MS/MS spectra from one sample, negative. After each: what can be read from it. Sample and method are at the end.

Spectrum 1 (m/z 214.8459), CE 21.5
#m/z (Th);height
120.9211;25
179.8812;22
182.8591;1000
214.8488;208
Reads as inorganic or metal-containing ion. A better scan would help confirm this. The spectrum may be mixed. Eluted at 30.3 min.

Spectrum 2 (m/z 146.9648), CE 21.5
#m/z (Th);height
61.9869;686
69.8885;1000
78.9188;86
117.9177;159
Reads as inorganic or metal-containing ion. Eluted at 30.3 min.

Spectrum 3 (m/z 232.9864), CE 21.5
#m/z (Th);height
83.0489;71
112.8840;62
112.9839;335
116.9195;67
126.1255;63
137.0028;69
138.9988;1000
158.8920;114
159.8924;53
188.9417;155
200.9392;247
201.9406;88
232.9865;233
Reads as inorganic or metal-containing ion. A better scan would help confirm this. The spectrum may be mixed. Eluted at 30.3 min.

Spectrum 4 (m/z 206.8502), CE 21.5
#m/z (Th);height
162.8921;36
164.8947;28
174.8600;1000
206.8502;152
Reads as inorganic or metal-containing ion. Eluted at 30.3 min.

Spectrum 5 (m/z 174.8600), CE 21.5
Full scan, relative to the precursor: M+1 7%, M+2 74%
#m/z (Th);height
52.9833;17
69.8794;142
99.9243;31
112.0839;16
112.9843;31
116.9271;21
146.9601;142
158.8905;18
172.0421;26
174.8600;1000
Reads as inorganic or metal-containing ion. Eluted at 30.3 min.

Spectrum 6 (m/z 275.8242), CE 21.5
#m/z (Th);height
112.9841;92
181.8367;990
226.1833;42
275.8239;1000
Reads as inorganic or metal-containing ion. A better scan would help confirm this. Eluted at 30.3 min.

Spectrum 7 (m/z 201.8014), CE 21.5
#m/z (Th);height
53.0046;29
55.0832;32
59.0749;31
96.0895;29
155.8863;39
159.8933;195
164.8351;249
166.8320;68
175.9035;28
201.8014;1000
Reads as inorganic or metal-containing ion. Eluted at 30.3 min.

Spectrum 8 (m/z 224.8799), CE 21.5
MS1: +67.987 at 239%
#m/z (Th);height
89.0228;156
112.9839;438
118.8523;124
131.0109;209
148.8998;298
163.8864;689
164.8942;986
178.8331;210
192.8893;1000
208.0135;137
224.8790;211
Reads as inorganic or metal-containing ion. Eluted at 30.3 min.

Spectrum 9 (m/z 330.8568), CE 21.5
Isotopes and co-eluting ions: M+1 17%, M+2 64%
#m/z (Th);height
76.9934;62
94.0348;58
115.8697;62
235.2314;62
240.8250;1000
Reads as inorganic or metal-containing ion. Eluted at 30.3 min.

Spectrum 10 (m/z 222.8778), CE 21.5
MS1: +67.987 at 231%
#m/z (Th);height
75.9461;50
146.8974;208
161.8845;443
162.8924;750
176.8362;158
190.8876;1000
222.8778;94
Reads as inorganic or metal-containing ion. Eluted at 30.3 min.

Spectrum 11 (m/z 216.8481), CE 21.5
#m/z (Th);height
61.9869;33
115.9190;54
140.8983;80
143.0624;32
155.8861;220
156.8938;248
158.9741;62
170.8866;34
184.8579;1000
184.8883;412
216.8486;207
Reads as inorganic or metal-containing ion. The spectrum may be mixed. Eluted at 30.3 min.

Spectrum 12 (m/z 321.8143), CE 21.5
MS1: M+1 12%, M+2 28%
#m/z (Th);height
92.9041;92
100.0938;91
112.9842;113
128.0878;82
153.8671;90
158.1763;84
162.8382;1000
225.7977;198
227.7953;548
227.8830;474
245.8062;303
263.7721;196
Reads as inorganic or metal-containing ion. Eluted at 30.3 min.

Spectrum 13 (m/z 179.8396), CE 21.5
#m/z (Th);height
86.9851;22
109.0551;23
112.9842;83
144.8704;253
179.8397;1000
Reads as inorganic or metal-containing ion. The spectrum may be mixed. Eluted at 30.3 min.

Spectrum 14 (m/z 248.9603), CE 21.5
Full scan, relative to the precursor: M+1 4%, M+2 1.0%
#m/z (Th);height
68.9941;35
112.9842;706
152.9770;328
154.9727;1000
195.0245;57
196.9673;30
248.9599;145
Reads as inorganic or metal-containing ion. Eluted at 30.3 min.

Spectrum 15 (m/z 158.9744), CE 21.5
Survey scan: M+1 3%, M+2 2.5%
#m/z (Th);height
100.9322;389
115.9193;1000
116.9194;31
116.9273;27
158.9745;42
Reads as inorganic or metal-containing ion. Eluted at 30.3 min.

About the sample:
Organism: Solanum lycopersicum
Instrument: Thermo Q Exactive Plus Orbitrap
Treatment: hypoxia (48 h waterlogging)
Strain: Moneymaker
Method: C30 reversed phase, negative mode
Extract: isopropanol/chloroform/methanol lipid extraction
Material: roots
Sample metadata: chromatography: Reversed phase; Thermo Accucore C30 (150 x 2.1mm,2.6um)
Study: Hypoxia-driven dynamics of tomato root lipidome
